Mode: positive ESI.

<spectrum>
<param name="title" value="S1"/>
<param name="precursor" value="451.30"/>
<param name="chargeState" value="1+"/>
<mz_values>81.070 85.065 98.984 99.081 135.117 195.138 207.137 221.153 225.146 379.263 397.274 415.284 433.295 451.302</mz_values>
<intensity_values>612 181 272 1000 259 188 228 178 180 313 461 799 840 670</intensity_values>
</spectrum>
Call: Small ions: 135.117 C10H15+, 81.070 C6H9+. Elutes at 5.9 min.

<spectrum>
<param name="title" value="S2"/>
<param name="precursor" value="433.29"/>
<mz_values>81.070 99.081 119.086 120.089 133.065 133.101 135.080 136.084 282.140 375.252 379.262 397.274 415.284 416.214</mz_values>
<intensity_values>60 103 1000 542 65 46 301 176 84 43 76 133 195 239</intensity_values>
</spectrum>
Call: Small ions: 119.086 C9H11+, 81.070 C6H9+. Elutes at 5.9 min.

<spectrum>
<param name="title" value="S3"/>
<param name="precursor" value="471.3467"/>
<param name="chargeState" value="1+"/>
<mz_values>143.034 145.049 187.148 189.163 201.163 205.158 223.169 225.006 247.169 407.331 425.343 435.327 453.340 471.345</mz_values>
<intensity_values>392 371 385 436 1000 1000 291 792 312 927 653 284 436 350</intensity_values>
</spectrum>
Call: Not annotated. Elutes at 5.9 min.

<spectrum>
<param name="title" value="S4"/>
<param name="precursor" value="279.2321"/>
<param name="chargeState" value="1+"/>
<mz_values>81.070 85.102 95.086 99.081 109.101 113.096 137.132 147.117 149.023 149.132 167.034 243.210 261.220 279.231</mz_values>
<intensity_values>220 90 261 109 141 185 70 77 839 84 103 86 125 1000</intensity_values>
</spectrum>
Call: Small ions: 149.132 C11H17+, 147.117 C11H15+, 137.132 C10H17+, 109.101 C8H13+, 95.086 C7H11+, 85.102 C6H13+, 81.070 C6H9+. Elutes at 5.9 min.

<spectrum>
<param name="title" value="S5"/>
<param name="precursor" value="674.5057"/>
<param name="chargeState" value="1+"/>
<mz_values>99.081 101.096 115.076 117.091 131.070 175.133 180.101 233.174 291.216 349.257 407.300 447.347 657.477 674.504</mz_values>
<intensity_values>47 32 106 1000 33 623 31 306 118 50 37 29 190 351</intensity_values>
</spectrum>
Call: Not annotated. Elutes at 5.9 min.

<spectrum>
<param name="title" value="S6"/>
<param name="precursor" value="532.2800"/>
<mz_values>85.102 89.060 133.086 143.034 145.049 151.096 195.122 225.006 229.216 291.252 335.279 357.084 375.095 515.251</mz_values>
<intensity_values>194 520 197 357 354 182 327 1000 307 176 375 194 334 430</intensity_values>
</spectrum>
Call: Small ions: 89.060 C4H9O2+, 85.102 C6H13+. Elutes at 6.0 min.

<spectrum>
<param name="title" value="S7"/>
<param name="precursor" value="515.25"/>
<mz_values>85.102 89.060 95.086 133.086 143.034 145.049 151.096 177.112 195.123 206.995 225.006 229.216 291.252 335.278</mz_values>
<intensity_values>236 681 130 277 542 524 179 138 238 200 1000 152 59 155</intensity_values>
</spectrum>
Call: Small ions: 95.086 C7H11+, 89.060 C4H9O2+, 85.102 C6H13+. Elutes at 6.0 min.

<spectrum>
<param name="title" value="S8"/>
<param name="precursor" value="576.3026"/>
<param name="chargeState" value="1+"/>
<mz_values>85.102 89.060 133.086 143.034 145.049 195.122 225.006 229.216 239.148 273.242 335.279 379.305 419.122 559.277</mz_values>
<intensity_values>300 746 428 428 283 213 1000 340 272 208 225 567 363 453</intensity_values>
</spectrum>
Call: Small ions: 89.060 C4H9O2+, 85.102 C6H13+. Elutes at 6.0 min.

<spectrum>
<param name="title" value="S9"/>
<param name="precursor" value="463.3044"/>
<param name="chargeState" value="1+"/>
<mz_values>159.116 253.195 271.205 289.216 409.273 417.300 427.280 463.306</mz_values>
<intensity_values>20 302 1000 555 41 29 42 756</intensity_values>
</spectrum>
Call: Unassigned. Elutes at 6.1 min.

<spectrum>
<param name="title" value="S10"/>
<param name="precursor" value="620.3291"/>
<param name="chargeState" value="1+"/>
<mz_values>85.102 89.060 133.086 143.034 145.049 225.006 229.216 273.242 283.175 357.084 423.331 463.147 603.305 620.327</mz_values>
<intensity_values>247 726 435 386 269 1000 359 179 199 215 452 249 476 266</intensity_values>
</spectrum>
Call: Small ions: 89.060 C4H9O2+, 85.102 C6H13+. Elutes at 6.1 min.

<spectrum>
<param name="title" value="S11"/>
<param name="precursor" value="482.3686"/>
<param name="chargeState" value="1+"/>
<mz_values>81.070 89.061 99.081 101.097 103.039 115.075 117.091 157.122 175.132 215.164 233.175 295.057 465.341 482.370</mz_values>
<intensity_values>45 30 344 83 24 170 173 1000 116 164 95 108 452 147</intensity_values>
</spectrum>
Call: Small ions: 101.097 C6H13O+. Elutes at 6.1 min.

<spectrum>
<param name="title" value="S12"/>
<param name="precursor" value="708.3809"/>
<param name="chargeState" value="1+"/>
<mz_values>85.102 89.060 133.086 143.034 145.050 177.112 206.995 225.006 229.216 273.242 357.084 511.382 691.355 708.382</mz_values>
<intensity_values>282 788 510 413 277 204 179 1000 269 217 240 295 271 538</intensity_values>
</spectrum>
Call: Small ions: 89.060 C4H9O2+, 85.102 C6H13+. Elutes at 6.1 min.

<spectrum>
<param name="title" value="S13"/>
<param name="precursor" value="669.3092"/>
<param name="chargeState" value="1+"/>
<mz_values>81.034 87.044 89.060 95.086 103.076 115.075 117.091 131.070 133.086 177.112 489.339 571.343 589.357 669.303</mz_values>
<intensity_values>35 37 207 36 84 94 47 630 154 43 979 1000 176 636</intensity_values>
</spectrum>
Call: Small ions: 89.060 C4H9O2+. Elutes at 6.1 min.

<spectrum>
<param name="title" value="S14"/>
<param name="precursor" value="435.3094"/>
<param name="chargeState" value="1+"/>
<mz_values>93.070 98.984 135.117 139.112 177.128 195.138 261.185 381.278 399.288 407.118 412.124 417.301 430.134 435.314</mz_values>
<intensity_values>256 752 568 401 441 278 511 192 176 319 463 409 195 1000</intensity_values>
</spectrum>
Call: Small ions: 135.117 C10H15+, 93.070 C7H9+. Elutes at 6.1 min.

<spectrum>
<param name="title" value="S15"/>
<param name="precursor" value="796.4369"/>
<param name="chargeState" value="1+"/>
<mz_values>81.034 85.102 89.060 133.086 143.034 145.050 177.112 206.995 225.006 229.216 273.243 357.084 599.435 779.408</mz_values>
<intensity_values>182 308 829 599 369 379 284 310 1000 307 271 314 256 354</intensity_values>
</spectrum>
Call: Small ions: 89.060 C4H9O2+, 85.102 C6H13+. Elutes at 6.2 min.

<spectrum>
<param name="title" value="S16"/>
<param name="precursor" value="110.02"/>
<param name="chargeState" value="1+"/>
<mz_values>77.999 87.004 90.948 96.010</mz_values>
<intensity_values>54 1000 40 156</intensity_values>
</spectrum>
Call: Reads as magnesium adduct ion (MgC2H4N3O+). Estimated probability 0.92. Elutes at 6.2 min.

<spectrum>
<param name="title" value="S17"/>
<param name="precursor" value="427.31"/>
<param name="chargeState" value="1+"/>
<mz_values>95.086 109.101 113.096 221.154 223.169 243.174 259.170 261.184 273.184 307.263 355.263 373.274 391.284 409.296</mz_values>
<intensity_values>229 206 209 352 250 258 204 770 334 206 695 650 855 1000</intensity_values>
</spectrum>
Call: Small ions: 109.101 C8H13+, 95.086 C7H11+. Elutes at 6.2 min.

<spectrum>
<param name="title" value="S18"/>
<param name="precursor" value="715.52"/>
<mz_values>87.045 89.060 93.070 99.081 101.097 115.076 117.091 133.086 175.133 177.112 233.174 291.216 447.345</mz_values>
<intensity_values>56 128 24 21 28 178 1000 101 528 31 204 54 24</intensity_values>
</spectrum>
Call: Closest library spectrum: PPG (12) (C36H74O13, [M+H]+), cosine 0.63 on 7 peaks; too weak to name it. Small ions: 89.060 C4H9O2+, 87.045 C4H7O2+. Elutes at 6.2 min.

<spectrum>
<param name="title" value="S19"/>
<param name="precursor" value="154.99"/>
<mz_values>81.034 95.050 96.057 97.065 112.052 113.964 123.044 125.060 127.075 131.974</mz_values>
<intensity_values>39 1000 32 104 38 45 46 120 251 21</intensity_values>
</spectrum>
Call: Reads as iron adduct ion (FeC4H7N2O+). Estimated probability 0.90. Elutes at 6.3 min.

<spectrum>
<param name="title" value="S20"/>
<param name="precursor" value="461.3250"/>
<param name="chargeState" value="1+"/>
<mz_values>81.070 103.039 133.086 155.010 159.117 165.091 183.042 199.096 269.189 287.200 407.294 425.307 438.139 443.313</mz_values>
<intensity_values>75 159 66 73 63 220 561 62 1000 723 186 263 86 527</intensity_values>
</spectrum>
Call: Small ions: 159.117 C12H15+, 103.039 C4H7O3+, 81.070 C6H9+. Elutes at 6.3 min.

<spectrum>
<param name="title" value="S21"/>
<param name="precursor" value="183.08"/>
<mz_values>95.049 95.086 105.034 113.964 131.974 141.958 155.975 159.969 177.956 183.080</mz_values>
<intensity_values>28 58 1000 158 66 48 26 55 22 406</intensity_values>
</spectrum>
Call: Small ions: 95.086 C7H11+. Elutes at 6.3 min.

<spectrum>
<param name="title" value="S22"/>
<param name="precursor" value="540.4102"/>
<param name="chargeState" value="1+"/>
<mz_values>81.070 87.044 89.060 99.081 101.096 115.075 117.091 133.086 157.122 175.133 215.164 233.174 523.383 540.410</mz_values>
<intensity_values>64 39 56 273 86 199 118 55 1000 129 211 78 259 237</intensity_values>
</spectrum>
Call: Small ions: 89.060 C4H9O2+, 81.070 C6H9+. Elutes at 6.3 min.

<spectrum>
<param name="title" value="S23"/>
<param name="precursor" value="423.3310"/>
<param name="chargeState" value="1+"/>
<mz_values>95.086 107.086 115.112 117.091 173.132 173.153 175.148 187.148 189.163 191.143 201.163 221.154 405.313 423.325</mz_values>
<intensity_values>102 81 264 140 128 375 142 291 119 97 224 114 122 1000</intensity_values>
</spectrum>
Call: Small ions: 173.132 C13H17+, 107.086 C8H11+, 95.086 C7H11+. Elutes at 6.4 min.

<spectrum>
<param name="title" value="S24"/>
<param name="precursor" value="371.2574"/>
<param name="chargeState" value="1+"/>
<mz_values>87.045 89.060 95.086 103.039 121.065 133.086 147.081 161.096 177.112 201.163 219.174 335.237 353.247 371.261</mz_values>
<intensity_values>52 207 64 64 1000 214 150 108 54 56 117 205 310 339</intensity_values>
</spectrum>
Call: Small ions: 103.039 C4H7O3+, 95.086 C7H11+, 89.060 C4H9O2+, 87.045 C4H7O2+. Elutes at 6.4 min.

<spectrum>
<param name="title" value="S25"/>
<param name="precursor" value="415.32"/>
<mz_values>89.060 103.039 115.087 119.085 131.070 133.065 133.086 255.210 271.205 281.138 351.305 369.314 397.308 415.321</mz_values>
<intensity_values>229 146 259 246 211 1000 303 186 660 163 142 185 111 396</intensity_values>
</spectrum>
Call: Small ions: 119.085 C9H11+, 115.087 C5H11N2O+, 103.039 C4H7O3+, 89.060 C4H9O2+. Elutes at 6.4 min.

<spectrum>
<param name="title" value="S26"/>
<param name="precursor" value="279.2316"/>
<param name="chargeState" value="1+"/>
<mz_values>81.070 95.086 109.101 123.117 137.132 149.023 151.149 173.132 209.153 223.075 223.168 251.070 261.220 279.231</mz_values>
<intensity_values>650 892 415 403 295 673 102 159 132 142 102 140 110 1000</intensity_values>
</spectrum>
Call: Small ions: 151.149 C11H19+, 137.132 C10H17+, 123.117 C9H15+, 109.101 C8H13+, 95.086 C7H11+, 81.070 C6H9+. Elutes at 6.6 min.

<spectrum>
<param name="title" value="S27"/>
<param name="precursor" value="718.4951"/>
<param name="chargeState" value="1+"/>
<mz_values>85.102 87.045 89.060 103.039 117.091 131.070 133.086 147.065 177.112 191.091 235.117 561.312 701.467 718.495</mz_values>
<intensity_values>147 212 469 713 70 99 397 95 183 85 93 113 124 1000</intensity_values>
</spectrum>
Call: Small ions: 103.039 C4H7O3+, 89.060 C4H9O2+, 87.045 C4H7O2+, 85.102 C6H13+. Elutes at 6.6 min.

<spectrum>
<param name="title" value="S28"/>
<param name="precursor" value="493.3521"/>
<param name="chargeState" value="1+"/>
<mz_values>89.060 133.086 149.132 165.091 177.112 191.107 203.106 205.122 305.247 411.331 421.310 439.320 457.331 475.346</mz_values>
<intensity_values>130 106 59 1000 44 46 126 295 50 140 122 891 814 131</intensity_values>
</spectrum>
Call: Small ions: 149.132 C11H17+, 89.060 C4H9O2+. Elutes at 6.6 min.

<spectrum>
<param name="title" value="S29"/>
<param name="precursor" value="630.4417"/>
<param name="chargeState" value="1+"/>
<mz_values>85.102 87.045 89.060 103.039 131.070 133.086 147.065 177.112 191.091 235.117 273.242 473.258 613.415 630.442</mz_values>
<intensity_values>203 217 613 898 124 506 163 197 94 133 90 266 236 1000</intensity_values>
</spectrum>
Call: Small ions: 103.039 C4H7O3+, 89.060 C4H9O2+, 87.045 C4H7O2+, 85.102 C6H13+. Elutes at 6.6 min.

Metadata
Source: Homo sapiens
Instrument: Q Exactive
Study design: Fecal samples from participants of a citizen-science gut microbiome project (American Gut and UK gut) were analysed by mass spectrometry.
Material: feces
Method: Q Exactive
Project: AMG SeedGrant
